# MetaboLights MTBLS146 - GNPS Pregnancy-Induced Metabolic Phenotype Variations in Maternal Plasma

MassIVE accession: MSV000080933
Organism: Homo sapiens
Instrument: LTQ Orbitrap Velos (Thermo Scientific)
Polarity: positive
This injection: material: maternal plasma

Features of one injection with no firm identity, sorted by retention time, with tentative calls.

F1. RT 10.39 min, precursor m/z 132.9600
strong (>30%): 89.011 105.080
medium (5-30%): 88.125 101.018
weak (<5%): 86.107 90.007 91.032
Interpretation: Likely inorganic or metal-containing ion. This scan alone may not settle the call.

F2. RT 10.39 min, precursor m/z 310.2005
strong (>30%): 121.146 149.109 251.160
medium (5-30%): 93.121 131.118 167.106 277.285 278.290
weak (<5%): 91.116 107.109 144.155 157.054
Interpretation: Best ion formula, uncertain: C15H29NNaO4+. This ion alone may not settle the call.
Annotated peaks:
251.160 = C13H24NaO3+ loss of C2H5NO
167.106 = C10H15O2+

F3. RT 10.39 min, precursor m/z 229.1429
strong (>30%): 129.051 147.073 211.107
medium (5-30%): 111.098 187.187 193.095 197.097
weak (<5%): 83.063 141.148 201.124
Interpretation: Best ion formula, uncertain: C12H21O4+. This scan alone may not settle the call. Some main peaks are unassigned, so the spectrum may be mixed.

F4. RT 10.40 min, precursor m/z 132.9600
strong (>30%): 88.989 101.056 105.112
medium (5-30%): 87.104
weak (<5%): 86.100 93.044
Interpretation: Likely inorganic or metal-containing ion. This scan alone may not settle the call.

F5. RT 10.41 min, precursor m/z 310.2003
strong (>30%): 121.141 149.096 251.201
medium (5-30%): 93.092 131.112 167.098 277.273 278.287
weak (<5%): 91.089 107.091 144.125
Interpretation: Best ion formula, uncertain: C15H29NNaO4+. This ion alone may not settle the call. Some main peaks are unassigned, so the spectrum may be mixed.

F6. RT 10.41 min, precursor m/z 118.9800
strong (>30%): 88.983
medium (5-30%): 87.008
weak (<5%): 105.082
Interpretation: Likely inorganic or metal-containing ion. This scan alone may not settle the call.

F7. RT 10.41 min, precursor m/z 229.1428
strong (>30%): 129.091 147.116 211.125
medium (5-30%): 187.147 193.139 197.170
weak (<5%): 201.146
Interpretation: Best ion formula, uncertain: C12H21O4+. This scan alone may not settle the call. Some main peaks are unassigned, so the spectrum may be mixed.

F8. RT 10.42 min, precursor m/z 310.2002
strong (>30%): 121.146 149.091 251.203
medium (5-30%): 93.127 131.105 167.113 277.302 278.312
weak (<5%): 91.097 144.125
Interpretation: Best ion formula, uncertain: C15H29NNaO4+. This ion alone may not settle the call. Some main peaks are unassigned, so the spectrum may be mixed.

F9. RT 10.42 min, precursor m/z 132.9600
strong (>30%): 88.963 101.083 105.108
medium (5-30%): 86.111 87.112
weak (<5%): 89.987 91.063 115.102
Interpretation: Likely inorganic or metal-containing ion. This scan alone may not settle the call.

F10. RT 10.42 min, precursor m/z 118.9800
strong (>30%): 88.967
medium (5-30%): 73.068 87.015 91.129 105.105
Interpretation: Likely inorganic or metal-containing ion. This scan alone may not settle the call.

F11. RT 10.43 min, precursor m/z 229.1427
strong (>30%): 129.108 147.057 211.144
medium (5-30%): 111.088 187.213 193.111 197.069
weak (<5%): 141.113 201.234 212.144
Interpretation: Best ion formula, uncertain: C12H21O4+. This scan alone may not settle the call. Some main peaks are unassigned, so the spectrum may be mixed.

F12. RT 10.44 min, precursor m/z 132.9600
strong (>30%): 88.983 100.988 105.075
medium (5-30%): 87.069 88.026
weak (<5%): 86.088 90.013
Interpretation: Likely inorganic or metal-containing ion. This scan alone may not settle the call.

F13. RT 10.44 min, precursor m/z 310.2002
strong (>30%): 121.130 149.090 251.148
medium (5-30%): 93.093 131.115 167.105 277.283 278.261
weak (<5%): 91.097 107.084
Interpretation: Best ion formula, uncertain: C15H29NNaO4+. This ion alone may not settle the call. Some main peaks are unassigned, so the spectrum may be mixed.

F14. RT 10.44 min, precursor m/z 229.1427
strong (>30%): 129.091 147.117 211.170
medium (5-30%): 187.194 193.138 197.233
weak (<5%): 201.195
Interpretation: Best ion formula, uncertain: C12H21O4+. This scan alone may not settle the call. Some main peaks are unassigned, so the spectrum may be mixed.

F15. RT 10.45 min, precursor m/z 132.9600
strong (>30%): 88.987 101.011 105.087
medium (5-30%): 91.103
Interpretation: Likely inorganic or metal-containing ion. This scan alone may not settle the call.
